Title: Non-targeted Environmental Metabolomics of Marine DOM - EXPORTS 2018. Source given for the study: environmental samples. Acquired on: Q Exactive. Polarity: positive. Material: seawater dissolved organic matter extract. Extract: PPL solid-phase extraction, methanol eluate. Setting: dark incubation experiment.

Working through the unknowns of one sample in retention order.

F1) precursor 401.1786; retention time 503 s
Major [25-100%]: 123.0416 [C5H8NaO2+],137.0572 [C6H10NaO2+],197.0790 [C8H14NaO4+]
Minor [0-25%]: 95.0855 [C7H11+],97.0648 [C6H9O+],99.0443 [C5H7O2+],109.0650 [C7H9O+],111.0804 [C7H11O+],121.0629 [C6H10NaO+],123.0806,125.0211 [C4H6NaO3+],165.0524 [C7H10NaO3+],179.0675 [C8H12NaO3+],181.0837 [C8H14NaO3+],193.0840 [C9H14NaO3+],197.0966 [C14H13O+],211.0942 [C9H16NaO4+],253.1035,253.1414 [C12H22NaO4+],271.1158 [C11H20NaO6+],383.1822,383.2225
What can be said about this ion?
C17H30NaO9+; most likely C17H30O9 as [M+Na]+. No structure assigned. (p = 0.84)

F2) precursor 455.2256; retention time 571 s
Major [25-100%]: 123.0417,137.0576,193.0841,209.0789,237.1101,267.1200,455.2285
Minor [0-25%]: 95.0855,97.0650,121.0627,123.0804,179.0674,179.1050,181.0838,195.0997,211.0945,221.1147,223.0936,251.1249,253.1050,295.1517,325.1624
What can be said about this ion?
Low-mass fragments fit 97.0650 C6H9O+, 95.0855 C7H11+. Tentative formulas, best first: C21H36NaO9+, score 0.36.

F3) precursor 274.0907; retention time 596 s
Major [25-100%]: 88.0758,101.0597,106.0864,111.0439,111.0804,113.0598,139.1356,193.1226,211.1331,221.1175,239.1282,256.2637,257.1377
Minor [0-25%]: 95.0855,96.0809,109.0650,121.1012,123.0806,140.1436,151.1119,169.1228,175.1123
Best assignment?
Low-mass fragments fit 121.1012 C9H13+, 113.0598 C6H9O2+, 111.0804 C7H11O+, 111.0439 C6H7O2+, 109.0650 C7H9O+, 106.0864 C4H12NO2+, 101.0597 C5H9O2+, 96.0809 C6H10N+, 95.0855 C7H11+, 88.0758 C4H10NO+.

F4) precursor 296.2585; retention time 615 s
Major [25-100%]: 81.0701 [C6H9+],93.0701 [C7H9+],95.0856 [C7H11+],109.1013 [C8H13+],121.1013 [C9H13+],123.1169 [C9H15+],127.1119 [C8H15O+],135.1167 [C10H15+],169.1227 [C10H17O2+],196.1031,238.1135,261.2209 [C18H29O+ (H2O + NH3 lost)],279.2318 [C18H31O2+ (NH3 lost)],296.2607 [precursor]
Minor [0-25%]: 83.0858 [C6H11+],90.9767,107.0854 [C8H11+],119.0856 [C9H11+],149.1330 [C11H17+],153.1272 [C10H17O+],180.0716,243.2104 [C18H27+ (2 H2O + NH3 lost)]
Which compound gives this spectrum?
The ion is C18H34NO2+. (p = 1.00)

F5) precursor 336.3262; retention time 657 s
Major [25-100%]: 81.0701 [C6H9+],83.0857 [C6H11+],89.0598,95.0855 [C7H11+],97.0649 [C6H9O+],97.1012 [C7H13+],101.0597,109.1012 [C8H13+],115.0754,123.0804,133.0860,151.0966,295.1161,301.2894 [C22H37+ (H2O + NH3 lost)],319.3012
Minor [0-25%]: 85.1013 [C6H13+],99.0441,113.0595,121.1012 [C9H13+],123.1168 [C9H15+],135.1167 [C10H15+],336.3274 [precursor]
What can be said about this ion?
Best ion formula, uncertain: C22H42NO+. The call may need more than this one scan. (p = 0.75)

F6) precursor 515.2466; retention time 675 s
Major [25-100%]: 123.0417 [C5H8NaO2+],137.0573 [C6H10NaO2+],197.0781 [C8H14NaO4+],237.1097 [C11H18NaO4+]
Minor [0-25%]: 121.0626 [C6H10NaO+],165.0523 [C7H10NaO3+],179.0678 [C8H12NaO3+],181.0838 [C8H14NaO3+],193.0840 [C9H14NaO3+],195.0995 [C9H16NaO3+],209.0792 [C9H14NaO4+],211.0946 [C9H16NaO4+],221.1154 [C11H18NaO3+],251.1250 [C12H20NaO4+],253.1052 [C11H18NaO5+],267.1204 [C12H20NaO5+],271.1169 [C13H19O6+],295.1531,311.1474 [C14H24NaO6+],325.1626 [C15H26NaO6+],327.1430,385.1840 [C17H30NaO8+]
Identity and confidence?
C23H40NaO11+; most likely C23H40O11 as [M+Na]+. No structure assigned. (p = 0.74)

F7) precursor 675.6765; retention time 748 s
Major [25-100%]: 338.3423 [C22H44NO+]
Minor [0-25%]: 81.0700 [C6H9+],83.0858 [C6H11+],95.0856 [C7H11+],97.0642 [C6H9O+],97.1012 [C7H13+],100.0755 [C5H10NO+],107.0857 [C8H11+],109.1012 [C8H13+],111.0798 [C7H11O+],111.1171 [C8H15+],121.1017 [C9H13+],123.0417,123.0808,125.0955 [C8H13O+],135.1165 [C10H15+],149.1327 [C11H17+],197.0787,209.0801,237.1093,303.3045 [C22H39+],321.3149 [C22H41O+]
Annotation?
Best ion formula, uncertain: C44H87N2O2+. (p = 0.59)

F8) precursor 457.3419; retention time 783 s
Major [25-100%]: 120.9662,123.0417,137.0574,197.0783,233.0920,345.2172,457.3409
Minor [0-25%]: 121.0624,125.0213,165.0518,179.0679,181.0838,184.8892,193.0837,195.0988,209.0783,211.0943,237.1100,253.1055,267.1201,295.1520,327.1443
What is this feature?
Best ion formula, uncertain: C24H51NaO4P+.

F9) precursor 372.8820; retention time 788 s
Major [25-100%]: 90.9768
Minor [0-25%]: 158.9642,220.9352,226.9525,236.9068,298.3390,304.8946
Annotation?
Likely inorganic or metal-containing ion. (p = 0.80)

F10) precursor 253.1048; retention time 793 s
Major [25-100%]: 123.0417 [C5H8NaO2+],179.0679 [C8H12NaO3+ (C3H6O2 lost)],195.0997 [C9H16NaO3+ (C2H2O2 lost)],253.1051 [precursor]
Minor [0-25%]: 80.9479,97.0647 [C6H9O+],115.0754 [C6H11O2+],121.0626 [C6H10NaO+],123.0804,125.0212 [C4H6NaO3+],137.0576 [C6H10NaO2+],153.0909,155.9748,175.1115,181.0476 [C7H10NaO4+ (C4H8O lost)],181.0839 [C8H14NaO3+ (C3H4O2 lost)],184.8887,188.9726,193.1216,195.0624 [C8H12NaO4+ (C3H6O lost)],229.9212,235.1329
Identity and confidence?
C11H18NaO5+; most likely C11H18O5 as [M+Na]+. No structure assigned. (p = 0.83)
